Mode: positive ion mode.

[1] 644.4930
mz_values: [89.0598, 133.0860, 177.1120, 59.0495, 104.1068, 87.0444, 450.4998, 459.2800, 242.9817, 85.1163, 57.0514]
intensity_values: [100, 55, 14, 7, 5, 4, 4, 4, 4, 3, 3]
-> Likely formula C32H66O11 ([M+NH4]+, ion C32H70NO11+). Likely class: Organooxygen compounds. tR 416 s.
Candidates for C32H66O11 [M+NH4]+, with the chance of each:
  37% CCCCCCCCCCCCOCCOCCOCCOCCOCCOCCOCCOCCOCCOCCO
  6% CC(C)CC(C)CC(CC(C)C)OCCOCCOCCOCCOCCOCCOCCOCCOCCOCCO
  4% CCCCCCCCCCC(C)OCCOCCOCCOCCOCCOCCOCCOCCOCCOCCO (in silico)
  53% other

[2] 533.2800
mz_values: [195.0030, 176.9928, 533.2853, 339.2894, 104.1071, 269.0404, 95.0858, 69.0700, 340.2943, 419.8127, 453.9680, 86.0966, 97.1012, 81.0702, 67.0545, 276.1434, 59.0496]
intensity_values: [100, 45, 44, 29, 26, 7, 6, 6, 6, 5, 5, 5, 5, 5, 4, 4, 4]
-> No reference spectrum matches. No formula scored well. Small ions: 104.1071 C5H14NO+, 95.0858 C7H11+, 69.0700 C5H9+. Possible markers: 104.1071 (choline). tR 414 s.

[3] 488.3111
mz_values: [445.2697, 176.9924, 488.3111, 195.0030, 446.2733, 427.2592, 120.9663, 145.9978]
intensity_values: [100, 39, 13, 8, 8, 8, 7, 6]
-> Likely the lipid LPE O-18:1 (C23H48NO6P, [M+Na]+). tR 420 s.

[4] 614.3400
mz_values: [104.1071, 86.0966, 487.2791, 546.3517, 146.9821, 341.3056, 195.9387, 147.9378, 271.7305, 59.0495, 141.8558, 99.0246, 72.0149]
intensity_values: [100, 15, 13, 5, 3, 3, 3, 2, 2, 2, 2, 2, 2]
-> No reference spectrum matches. No formula scored well. Small ions: 104.1071 C5H14NO+, 86.0966 C5H12N+. Possible markers: 104.1071 (choline). tR 411 s.

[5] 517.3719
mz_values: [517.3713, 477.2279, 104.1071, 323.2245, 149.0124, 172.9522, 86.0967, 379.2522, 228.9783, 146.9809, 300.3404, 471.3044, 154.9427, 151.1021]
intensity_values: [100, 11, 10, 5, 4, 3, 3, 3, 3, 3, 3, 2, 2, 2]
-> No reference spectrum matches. No formula scored well. Small ions: 104.1071 C5H14NO+, 86.0967 C5H12N+. Possible markers: 104.1071 (choline), 86.0967 (leucine or isoleucine immonium). tR 418 s.

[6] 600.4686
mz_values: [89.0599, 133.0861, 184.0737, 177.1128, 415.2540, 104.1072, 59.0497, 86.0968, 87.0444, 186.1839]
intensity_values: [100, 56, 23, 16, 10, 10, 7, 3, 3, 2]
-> Likely Polidocanol, CCCCCCCCCCCCOCCOCCOCCOCCOCCOCCOCCOCCOCCO or a close isomer (C30H62O10, [M+NH4]+). Likely class: Organooxygen compounds. tR 416 s.
Candidates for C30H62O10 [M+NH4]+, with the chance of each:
  86% Polidocanol, CCCCCCCCCCCCOCCOCCOCCOCCOCCOCCOCCOCCOCCO
  14% other

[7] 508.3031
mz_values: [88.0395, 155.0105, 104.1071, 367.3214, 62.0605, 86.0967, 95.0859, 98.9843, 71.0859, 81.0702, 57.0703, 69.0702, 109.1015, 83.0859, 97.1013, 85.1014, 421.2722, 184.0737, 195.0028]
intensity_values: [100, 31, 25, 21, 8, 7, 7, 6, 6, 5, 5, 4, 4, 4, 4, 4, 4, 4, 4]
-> Tentative composition C24H47NO8P+. tR 415 s.

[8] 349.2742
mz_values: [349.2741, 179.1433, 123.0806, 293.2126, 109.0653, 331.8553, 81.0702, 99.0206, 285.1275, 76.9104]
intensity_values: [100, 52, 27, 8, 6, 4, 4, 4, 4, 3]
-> [M+H]+ of C22H36O3; a weak lead is 12,15-Epoxy-13,14-dimethyleicosa-10,12,14-trienoic acid, CCCCCc1oc(C=CCCCCCCCCC(=O)O)c(C)c1C or something close to it. tR 421 s.
Candidates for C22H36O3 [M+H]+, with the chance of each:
  38% 12,15-Epoxy-13,14-dimethyleicosa-10,12,14-trienoic acid, CCCCCc1oc(C=CCCCCCCCCC(=O)O)c(C)c1C
  62% other

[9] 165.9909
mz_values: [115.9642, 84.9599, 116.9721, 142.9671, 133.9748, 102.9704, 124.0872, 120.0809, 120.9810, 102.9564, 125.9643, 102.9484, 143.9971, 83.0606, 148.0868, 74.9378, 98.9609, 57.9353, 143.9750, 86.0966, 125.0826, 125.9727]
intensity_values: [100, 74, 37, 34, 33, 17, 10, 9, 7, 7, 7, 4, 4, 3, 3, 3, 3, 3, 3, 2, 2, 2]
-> Likely inorganic or metal-containing ion. tR 417 s.

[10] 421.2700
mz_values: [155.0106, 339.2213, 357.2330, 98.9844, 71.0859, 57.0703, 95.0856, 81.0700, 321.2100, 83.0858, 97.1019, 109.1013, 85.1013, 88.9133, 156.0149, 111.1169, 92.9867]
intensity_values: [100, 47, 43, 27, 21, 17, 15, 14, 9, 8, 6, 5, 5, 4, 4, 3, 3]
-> Tentative composition C21H42O6P+. tR 419 s.
Candidates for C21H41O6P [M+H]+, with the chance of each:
  38% CPA(18:0/0:0), CCCCCCCCCCCCCCCCCC(=O)OCC1COP(=O)(O)O1
  62% other

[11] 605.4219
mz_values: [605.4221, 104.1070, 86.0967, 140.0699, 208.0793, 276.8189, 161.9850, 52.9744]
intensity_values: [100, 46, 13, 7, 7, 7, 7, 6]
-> Tentative composition C35H58N4NaOS+. A better scan would help confirm this. tR 416 s.

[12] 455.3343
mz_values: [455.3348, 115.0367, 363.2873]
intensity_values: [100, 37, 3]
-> Likely formula C24H48O6 ([M+Na]+, ion C24H48NaO6+). tR 420 s.

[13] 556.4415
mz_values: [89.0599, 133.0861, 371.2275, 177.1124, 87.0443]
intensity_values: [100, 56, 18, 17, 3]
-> Likely Octaethylene glycol monododecyl ether, CCCCCCCCCCCCOCCOCCOCCOCCOCCOCCOCCOCCO or a close isomer (C28H58O9, [M+NH4]+). Likely class: Organooxygen compounds. tR 417 s.
Candidates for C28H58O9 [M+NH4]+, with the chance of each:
  75% Octaethylene glycol monododecyl ether, CCCCCCCCCCCCOCCOCCOCCOCCOCCOCCOCCOCCO
  25% other

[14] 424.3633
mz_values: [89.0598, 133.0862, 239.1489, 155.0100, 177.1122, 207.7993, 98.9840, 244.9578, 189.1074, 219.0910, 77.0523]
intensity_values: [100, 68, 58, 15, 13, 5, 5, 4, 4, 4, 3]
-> Likely Laureth-5, CCCCCCCCCCCCOCCOCCOCCOCCOCCO or a close isomer (C22H46O6, [M+NH4]+). tR 421 s.
Candidates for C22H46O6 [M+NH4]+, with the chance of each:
  48% Laureth-5, CCCCCCCCCCCCOCCOCCOCCOCCOCCO
  17% CCCCCCCCCCC(C)OCCOCCOCCOCCOCCO
  9% CCCCCCCCCC(CC)OCCOCCOCCOCCOCCO
  4% CCCCCCCC(CCCC)OCCOCCOCCOCCOCCO
  22% other

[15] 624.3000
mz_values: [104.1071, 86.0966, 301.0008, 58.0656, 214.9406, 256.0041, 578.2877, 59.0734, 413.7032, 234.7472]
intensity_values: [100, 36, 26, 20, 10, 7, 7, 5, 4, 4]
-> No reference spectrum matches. No formula scored well. Small ions: 104.1071 C5H14NO+, 86.0966 C5H12N+, 58.0656 C3H8N+. Possible markers: 104.1071 (choline), 86.0966 (leucine or isoleucine immonium). tR 411 s.

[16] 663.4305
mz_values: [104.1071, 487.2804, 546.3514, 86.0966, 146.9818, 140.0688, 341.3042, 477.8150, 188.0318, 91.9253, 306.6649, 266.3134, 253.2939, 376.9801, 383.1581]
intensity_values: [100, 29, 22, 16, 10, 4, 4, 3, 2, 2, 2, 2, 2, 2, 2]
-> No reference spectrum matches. No formula scored well. Small ions: 104.1071 C5H14NO+, 86.0966 C5H12N+. Possible markers: 104.1071 (choline), 86.0966 (leucine or isoleucine immonium). tR 412 s.

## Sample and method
Source: Mus musculus
MS platform: Q Exactive
Extract: methanol-water (1:1)
Method: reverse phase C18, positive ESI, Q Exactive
Title: ABX 3D Mouse Plates 1-16
